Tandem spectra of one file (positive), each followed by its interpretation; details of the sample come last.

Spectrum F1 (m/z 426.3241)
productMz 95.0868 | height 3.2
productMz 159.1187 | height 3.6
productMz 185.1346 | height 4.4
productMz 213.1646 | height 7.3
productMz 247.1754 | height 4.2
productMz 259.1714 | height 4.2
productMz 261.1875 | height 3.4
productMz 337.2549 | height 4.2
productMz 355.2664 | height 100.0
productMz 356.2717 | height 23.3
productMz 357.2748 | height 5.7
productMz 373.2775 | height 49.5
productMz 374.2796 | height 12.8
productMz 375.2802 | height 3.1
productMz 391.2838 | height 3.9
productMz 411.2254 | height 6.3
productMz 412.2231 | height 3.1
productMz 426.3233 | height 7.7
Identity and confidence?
Composition C24H44NO5+; not identified further. This scan alone may not settle the call. RT 4.5 min.

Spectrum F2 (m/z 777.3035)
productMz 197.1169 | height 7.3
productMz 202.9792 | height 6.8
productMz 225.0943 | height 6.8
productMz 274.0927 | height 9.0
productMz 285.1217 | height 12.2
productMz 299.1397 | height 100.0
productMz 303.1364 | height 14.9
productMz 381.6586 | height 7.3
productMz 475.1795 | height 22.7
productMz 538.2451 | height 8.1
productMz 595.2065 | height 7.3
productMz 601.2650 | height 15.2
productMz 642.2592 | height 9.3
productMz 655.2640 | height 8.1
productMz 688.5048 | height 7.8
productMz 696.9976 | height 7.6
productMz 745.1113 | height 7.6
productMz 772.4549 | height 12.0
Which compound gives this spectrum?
Likely formula C39H44N4O13 ([M+H]+, ion C39H45N4O13+). This scan alone may not settle the call. (p = 0.72). RT 4.2 min.
Peaks: 197.1169: C11H17O3+ | 274.0927: C11H16NO7+ | 299.1397: C17H19N2O3+ | 642.2592: C33H40NO12+

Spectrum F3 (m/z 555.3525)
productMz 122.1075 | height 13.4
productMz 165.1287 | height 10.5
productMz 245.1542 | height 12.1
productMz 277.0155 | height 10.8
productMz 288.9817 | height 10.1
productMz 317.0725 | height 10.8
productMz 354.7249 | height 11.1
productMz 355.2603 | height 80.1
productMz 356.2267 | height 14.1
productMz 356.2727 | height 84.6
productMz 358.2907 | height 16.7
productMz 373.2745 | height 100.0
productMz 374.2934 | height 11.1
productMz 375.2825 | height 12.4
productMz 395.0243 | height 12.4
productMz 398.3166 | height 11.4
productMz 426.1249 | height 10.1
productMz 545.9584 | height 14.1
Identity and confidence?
Tentative composition C30H51O9+. This scan alone may not settle the call. RT 4.5 min.

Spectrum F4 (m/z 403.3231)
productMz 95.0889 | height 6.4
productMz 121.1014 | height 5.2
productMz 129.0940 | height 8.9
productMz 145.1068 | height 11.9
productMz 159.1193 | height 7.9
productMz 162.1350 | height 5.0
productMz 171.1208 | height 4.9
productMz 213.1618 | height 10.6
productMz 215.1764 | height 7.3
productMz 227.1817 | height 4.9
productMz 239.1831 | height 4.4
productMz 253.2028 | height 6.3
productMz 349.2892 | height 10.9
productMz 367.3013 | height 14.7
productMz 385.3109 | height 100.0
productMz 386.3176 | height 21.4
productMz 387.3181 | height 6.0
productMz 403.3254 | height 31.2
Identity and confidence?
Composition C26H43O3+; not identified further. This scan alone may not settle the call. (p = 0.96). RT 4.4 min.
Peaks: 121.1014: C9H13+ | 349.2892: C26H37+ (3 H2O lost) | 367.3013: C26H39O+ (2 H2O lost) | 385.3109: C26H41O2+ (H2O lost) | 403.3254: C26H43O3+ precursor

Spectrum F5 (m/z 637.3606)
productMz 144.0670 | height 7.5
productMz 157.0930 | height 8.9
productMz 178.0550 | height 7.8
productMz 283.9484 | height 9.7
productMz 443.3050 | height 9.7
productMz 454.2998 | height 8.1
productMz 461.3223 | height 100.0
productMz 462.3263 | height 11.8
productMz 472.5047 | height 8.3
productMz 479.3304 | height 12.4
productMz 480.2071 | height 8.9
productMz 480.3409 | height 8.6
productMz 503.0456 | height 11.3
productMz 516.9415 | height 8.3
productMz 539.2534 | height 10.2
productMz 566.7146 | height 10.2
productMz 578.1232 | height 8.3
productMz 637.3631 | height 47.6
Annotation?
Tentative composition C32H54NaO11+. This scan alone may not settle the call. (p = 0.76). RT 4.1 min.
Peaks: 461.3223: C26H46NaO5+ | 637.3631: C32H54NaO11+ precursor

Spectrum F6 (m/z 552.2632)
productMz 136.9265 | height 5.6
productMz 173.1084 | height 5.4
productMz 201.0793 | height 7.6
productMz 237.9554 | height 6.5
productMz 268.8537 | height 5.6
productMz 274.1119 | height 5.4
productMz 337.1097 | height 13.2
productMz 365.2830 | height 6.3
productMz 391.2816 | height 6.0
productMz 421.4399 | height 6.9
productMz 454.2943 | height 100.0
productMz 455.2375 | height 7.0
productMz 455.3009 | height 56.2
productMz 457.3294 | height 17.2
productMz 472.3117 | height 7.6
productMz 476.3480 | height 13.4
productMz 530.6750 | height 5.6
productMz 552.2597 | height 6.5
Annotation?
Tentative composition C26H43NNaO8S+. This ion alone may not settle the call. (p = 0.71). RT 4.1 min.
Peaks: 274.1119: C12H20NO4S+ | 454.2943: C26H41NNaO4+ (H2O4S lost) | 455.3009: C25H43O7+ (CNNaOS lost) | 552.2597: C26H43NNaO8S+ precursor

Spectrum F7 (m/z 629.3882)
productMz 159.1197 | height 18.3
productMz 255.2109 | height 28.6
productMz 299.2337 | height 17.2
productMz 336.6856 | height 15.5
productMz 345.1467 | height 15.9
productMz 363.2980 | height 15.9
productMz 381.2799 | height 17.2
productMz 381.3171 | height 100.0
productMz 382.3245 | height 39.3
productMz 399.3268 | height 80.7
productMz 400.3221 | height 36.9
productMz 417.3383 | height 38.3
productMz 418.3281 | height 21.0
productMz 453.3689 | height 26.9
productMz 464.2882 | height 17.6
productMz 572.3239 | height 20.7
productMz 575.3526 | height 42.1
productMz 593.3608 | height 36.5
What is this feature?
Tentative composition C33H57O11+. This scan alone may not settle the call. RT 4.3 min.

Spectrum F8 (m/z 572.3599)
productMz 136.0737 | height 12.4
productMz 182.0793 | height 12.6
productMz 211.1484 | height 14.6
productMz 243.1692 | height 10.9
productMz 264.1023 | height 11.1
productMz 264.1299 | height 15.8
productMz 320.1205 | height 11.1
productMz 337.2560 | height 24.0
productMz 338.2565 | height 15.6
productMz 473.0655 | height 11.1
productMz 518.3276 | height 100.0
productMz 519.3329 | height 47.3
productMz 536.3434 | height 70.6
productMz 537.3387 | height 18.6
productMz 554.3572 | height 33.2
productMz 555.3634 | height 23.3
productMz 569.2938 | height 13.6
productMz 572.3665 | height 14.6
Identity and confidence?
Tentative composition C33H50NO7+. (p = 0.80). RT 4.4 min.
Peaks: 211.1484: C16H19+ | 264.1023: C17H14NO2+ | 337.2560: C17H37O6+ | 338.2565: C16H36NO6+ | 518.3276: C33H44NO4+ (3 H2O lost)

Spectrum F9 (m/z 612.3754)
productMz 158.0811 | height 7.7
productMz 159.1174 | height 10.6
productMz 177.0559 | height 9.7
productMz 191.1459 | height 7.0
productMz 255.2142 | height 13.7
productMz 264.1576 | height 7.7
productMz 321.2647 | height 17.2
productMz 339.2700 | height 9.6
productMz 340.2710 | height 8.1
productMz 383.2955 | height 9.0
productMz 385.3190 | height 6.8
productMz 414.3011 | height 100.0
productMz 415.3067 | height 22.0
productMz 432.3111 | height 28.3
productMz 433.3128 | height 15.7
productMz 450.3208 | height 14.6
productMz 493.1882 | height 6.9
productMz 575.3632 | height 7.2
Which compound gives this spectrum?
Tentative composition C32H54NO10+. (p = 0.80). RT 4.3 min.
Peaks: 158.0811: C7H12NO3+ | 159.1174: C12H15+ | 177.0559: C10H9O3+ | 321.2647: C17H37O5+ | 339.2700: C24H35O+ | 383.2955: C26H39O2+ | 414.3011: C26H40NO3+ | 432.3111: C26H42NO4+ | 450.3208: C26H44NO5+
Structure candidates for C32H53NO10 [M+H]+, most likely first: CC(CCC(=O)NCC(=O)O)C1CCC2C3C(O)CC4CC(OC5OC(CO)C(O)C(O)C5O)CCC4(C)C3CCC12C (in silico) 5% | CC(CCC(=O)NCC(=O)O)C1CCC2C3CCC4CC(OC5OC(CO)C(O)C(O)C5O)CCC4(C)C3CC(O)C12C 4% | CC(CCC(=O)NCC(=O)O)C1CCC2C3CC(OC4OC(CO)C(O)C(O)C4O)C4CC(O)CCC4(C)C3CCC12C (in silico) 3% | something else 88%

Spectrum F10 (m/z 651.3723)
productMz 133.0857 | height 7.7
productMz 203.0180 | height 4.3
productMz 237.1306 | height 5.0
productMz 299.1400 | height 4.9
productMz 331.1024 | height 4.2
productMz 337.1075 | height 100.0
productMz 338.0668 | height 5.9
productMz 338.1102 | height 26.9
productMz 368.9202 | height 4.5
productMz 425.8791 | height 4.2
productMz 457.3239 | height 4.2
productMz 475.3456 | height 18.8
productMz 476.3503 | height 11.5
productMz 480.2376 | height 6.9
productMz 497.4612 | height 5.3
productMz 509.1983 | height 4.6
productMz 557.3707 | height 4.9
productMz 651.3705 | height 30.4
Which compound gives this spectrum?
Tentative composition C33H56NaO11+. This scan alone may not settle the call. (p = 0.71). RT 4.3 min.
Peaks: 133.0857: C6H13O3+ | 475.3456: C29H47O5+ | 509.1983: C23H34NaO11+ | 651.3705: C33H56NaO11+ precursor

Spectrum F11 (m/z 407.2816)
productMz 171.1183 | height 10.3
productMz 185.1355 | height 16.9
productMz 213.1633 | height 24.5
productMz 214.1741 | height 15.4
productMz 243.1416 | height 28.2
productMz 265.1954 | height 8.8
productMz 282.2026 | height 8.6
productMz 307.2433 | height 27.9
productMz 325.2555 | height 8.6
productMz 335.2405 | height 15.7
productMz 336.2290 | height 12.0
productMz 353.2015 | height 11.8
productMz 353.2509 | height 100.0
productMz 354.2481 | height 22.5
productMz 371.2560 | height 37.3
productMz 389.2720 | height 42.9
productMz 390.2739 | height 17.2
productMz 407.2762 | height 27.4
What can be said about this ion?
Composition C24H39O5+; not identified further. RT 4.2 min.

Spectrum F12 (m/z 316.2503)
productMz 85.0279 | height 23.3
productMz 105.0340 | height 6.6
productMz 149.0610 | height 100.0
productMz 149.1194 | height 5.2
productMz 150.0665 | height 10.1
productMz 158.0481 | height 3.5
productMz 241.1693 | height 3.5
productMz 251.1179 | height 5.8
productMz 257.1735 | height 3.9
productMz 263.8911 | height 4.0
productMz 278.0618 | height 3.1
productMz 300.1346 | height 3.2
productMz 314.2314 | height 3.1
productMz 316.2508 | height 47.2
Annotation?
Tentative composition C17H34NO4+. (p = 0.69). RT 4.3 min.
Peaks: 85.0279: C4H5O2+ | 105.0340: C7H5O+ | 149.0610: C9H9O2+ | 316.2508: C17H34NO4+ precursor

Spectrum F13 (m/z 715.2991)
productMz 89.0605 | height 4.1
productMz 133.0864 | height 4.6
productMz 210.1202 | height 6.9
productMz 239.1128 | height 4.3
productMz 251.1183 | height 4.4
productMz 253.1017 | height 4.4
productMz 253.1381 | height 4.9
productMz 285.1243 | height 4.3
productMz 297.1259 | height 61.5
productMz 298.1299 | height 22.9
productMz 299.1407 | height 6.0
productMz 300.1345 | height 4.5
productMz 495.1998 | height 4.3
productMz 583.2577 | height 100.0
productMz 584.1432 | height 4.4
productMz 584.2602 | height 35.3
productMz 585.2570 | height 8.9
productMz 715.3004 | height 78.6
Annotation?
Likely formula C38H42N4O10 ([M+H]+, ion C38H43N4O10+). (p = 0.89). RT 4.3 min.
Peaks: 251.1183: C16H15N2O+ | 253.1381: C9H21N2O6+ | 285.1243: C16H17N2O3+ | 583.2577: C33H35N4O6+ | 715.3004: C38H43N4O10+ precursor

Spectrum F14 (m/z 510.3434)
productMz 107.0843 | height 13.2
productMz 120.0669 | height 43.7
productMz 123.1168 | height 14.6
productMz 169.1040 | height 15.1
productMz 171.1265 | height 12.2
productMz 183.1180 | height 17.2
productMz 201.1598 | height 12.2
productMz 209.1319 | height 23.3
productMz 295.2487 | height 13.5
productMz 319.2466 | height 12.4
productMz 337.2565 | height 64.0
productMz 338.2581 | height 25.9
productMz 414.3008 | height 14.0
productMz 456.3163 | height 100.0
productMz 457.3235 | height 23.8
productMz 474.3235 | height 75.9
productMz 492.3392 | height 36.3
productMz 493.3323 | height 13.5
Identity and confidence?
Composition C28H48NO7+; not identified further. (p = 0.92). RT 4.1 min.
Peaks: 107.0843: C8H11+ | 120.0669: C4H10NO3+ | 123.1168: C9H15+ | 183.1180: C14H15+ | 209.1319: C16H17+ | 319.2466: C17H35O5+ | 337.2565: C17H37O6+ | 414.3008: C26H40NO3+ (C2H8O4 lost) | 474.3235: C28H44NO5+ (2 H2O lost)
Structure candidates for C28H47NO7 [M+H]+, most likely first: CC(CCC(=O)NC(CCO)C(=O)O)C1CCC2C3C(O)CC4CC(O)CCC4(C)C3CC(O)C12C (in silico) 9% | Thr-CA, CC(O)C(NC(=O)CCC(C)C1CCC2C3C(O)CC4CC(O)CCC4(C)C3CC(O)C12C)C(=O)O 5% | something else 86%

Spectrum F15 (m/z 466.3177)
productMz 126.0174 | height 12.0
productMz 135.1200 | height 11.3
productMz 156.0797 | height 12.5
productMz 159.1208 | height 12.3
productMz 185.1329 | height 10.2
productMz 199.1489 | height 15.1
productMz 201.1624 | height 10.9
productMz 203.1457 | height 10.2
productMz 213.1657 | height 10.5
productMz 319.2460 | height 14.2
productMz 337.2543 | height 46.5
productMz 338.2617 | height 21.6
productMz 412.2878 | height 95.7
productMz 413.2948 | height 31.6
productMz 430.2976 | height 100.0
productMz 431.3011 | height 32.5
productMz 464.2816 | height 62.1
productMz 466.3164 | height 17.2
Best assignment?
[M+H]+ of C26H43NO6; probably glycocholic acid, CC(CCC(=O)NCC(=O)O)C1CCC2C3C(O)CC4CC(O)CCC4(C)C3CC(O)C12C or a near isomer. (p = 0.76). RT 4.1 min.
Peaks: 126.0174: C5H4NO3+ | 156.0797: C11H10N+ | 185.1329: C14H17+ | 199.1489: C15H19+ | 201.1624: C15H21+ | 213.1657: C16H21+ | 319.2460: C17H35O5+ | 337.2543: C24H33O+ | 412.2878: C26H38NO3+ (3 H2O lost) | 430.2976: C26H40NO4+ (2 H2O lost) | 466.3164: C26H44NO6+ precursor

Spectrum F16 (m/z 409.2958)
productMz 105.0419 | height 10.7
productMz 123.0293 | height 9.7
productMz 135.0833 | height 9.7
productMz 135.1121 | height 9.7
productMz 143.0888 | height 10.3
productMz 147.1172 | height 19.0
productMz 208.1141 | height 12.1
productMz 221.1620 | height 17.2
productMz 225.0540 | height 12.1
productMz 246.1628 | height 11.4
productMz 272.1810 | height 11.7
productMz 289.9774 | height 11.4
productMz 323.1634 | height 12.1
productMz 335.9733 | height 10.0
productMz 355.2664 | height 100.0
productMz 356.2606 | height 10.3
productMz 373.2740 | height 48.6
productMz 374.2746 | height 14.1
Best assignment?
Tentative composition C24H41O5+. Likely class: Steroids and steroid derivatives. (p = 0.86). RT 4.4 min.
Peaks: 123.0293: C3H7O5+ | 147.1172: C11H15+ | 355.2664: C24H35O2+ (3 H2O lost) | 373.2740: C24H37O3+ (2 H2O lost)

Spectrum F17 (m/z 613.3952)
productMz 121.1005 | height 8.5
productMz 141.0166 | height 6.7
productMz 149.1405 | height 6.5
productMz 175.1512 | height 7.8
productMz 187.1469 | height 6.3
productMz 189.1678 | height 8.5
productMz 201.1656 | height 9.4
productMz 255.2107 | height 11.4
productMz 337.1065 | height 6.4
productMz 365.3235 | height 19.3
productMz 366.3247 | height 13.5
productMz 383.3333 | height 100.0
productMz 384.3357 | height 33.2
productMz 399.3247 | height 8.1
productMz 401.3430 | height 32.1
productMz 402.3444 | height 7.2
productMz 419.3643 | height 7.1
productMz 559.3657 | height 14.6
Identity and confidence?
Tentatively cholestane-3,7,12,25-tetrol-3-glucuronide, CC(CCCC(C)(C)O)C1CCC2C3C(O)CC4CC(OC5OC(C(=O)O)C(O)C(O)C5O)CCC4(C)C3CC(O)C12C or a related isomer (C33H56O10, [M+H]+). (p = 0.51). RT 4.6 min.
Peaks: 121.1005: C9H13+ | 187.1469: C14H19+ | 201.1656: C15H21+ | 255.2107: C19H27+ | 383.3333: C27H43O+ | 399.3247: C27H43O2+ | 401.3430: C27H45O2+ | 419.3643: C31H47+ | 559.3657: C33H51O7+ (3 H2O lost)
Structure candidates for C33H56O10 [M+H]+, most likely first: cholestane-3,7,12,25-tetrol-3-glucuronide, CC(CCCC(C)(C)O)C1CCC2C3C(O)CC4CC(OC5OC(C(=O)O)C(O)C(O)C5O)CCC4(C)C3CC(O)C12C 19% | something else 81%

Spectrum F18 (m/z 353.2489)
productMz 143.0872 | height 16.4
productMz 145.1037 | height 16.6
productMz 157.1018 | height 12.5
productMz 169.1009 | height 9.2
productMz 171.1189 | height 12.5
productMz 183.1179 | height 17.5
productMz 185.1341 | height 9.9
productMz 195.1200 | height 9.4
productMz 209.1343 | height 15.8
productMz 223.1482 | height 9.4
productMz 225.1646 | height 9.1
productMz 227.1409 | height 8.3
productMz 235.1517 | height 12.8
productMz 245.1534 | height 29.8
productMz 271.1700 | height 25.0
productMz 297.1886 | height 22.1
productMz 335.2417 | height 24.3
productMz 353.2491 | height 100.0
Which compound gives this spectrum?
Composition C24H33O2+; not identified further. May be an in-source fragment. RT 4.2 min.

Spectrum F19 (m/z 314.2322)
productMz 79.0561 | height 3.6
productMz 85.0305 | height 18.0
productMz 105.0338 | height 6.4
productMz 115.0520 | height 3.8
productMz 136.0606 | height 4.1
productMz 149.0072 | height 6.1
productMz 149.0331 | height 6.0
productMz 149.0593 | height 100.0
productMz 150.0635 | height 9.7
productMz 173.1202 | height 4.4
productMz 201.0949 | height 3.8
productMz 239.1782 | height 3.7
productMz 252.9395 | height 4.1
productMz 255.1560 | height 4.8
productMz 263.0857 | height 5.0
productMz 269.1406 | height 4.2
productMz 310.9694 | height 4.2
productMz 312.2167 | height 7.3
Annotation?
Composition C17H32NO4+; not identified further. This scan alone may not settle the call. (p = 0.96). RT 4.0 min.
Peaks: 105.0338: C7H5O+ | 136.0606: C4H10NO4+ | 149.0593: C9H9O2+

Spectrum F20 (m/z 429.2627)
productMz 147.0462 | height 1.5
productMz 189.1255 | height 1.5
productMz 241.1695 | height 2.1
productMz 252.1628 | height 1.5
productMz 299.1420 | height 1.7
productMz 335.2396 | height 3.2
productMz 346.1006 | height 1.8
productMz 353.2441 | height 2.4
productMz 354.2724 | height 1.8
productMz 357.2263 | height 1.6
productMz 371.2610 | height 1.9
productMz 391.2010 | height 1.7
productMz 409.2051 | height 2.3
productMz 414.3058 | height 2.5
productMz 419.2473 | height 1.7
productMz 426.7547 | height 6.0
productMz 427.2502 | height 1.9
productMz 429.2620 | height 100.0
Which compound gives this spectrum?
Tentative composition C24H38NaO5+. This scan alone may not settle the call. RT 4.2 min.

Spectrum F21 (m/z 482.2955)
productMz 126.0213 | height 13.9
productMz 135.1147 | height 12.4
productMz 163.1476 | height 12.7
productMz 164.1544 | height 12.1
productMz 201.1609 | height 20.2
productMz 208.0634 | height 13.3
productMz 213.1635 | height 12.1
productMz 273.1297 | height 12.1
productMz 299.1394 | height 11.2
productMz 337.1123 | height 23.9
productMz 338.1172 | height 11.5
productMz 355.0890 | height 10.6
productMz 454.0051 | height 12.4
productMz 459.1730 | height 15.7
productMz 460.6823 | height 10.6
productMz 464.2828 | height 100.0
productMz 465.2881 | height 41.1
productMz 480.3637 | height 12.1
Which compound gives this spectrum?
Tentative composition C26H44NO5S+. This ion alone may not settle the call. (p = 0.75). RT 4.1 min.
Peaks: 126.0213: C2H8NO3S+ | 163.1476: C12H19+ | 208.0634: C7H14NO4S+ | 213.1635: C16H21+ | 464.2828: C26H42NO4S+ (H2O lost)

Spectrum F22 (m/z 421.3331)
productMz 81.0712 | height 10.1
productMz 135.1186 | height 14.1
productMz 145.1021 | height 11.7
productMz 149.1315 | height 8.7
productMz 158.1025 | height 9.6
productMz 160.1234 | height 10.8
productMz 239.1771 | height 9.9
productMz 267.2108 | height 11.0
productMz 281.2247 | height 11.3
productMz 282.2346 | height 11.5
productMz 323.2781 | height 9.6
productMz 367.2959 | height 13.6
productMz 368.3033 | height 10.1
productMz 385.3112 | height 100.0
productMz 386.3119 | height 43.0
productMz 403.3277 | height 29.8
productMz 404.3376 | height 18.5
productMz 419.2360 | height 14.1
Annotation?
Tentative composition C26H45O4+. RT 4.4 min.

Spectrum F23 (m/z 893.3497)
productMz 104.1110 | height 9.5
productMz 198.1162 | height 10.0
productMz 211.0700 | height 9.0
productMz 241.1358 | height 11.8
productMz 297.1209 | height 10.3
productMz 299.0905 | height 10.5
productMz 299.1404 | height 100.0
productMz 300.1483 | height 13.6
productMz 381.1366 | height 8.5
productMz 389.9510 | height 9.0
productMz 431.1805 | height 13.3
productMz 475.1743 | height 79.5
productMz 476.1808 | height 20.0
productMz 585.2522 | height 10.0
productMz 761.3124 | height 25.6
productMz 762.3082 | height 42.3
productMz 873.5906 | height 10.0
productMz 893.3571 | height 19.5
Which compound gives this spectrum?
Likely formula C44H52N4O16 ([M+H]+, ion C44H53N4O16+). This scan alone may not settle the call. (p = 0.75). RT 4.3 min.
Peaks: 211.0700: C9H11N2O4+ | 299.1404: C17H19N2O3+ | 300.1483: C20H18N3+ | 476.1808: C26H26N3O6+

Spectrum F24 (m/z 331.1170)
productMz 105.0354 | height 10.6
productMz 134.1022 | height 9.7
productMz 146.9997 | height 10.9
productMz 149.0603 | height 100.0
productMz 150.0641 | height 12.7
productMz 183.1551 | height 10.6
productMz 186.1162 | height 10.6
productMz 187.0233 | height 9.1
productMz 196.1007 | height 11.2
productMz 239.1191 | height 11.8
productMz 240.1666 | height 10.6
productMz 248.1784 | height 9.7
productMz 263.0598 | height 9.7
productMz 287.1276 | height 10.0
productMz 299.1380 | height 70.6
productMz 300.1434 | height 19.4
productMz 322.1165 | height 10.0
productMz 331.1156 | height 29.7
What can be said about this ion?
Tentative composition C16H20NaO6+. Much of the strong signal is not assigned to this ion. RT 4.1 min.

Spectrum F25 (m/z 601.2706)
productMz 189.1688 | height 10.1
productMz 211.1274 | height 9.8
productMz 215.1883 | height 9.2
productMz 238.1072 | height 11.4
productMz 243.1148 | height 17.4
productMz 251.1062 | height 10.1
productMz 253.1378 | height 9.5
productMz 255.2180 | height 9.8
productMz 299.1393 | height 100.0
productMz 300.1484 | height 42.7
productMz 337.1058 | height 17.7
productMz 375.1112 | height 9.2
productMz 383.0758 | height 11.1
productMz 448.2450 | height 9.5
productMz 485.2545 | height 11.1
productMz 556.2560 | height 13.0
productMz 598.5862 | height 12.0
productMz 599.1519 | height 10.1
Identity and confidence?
Tentative composition C33H37N4O7+. This scan alone may not settle the call. (p = 0.75). RT 4.5 min.
Peaks: 211.1274: C7H19N2O5+ | 238.1072: C12H16NO4+ | 243.1148: C14H15N2O2+ | 251.1062: C17H15O2+ | 253.1378: C9H21N2O6+ | 255.2180: C13H27N4O+ | 299.1393: C17H19N2O3+ | 300.1484: C20H18N3+ | 375.1112: C20H15N4O4+ | 383.0758: C21H11N4O4+

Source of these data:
Sample origin: Homo sapiens
Acquired on: impact
Clinical group: healthy
Method: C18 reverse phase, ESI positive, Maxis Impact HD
Time: day 0
Material: feces
Extract: ethanol-water (9:1)
Data set: Malawi Legume Study
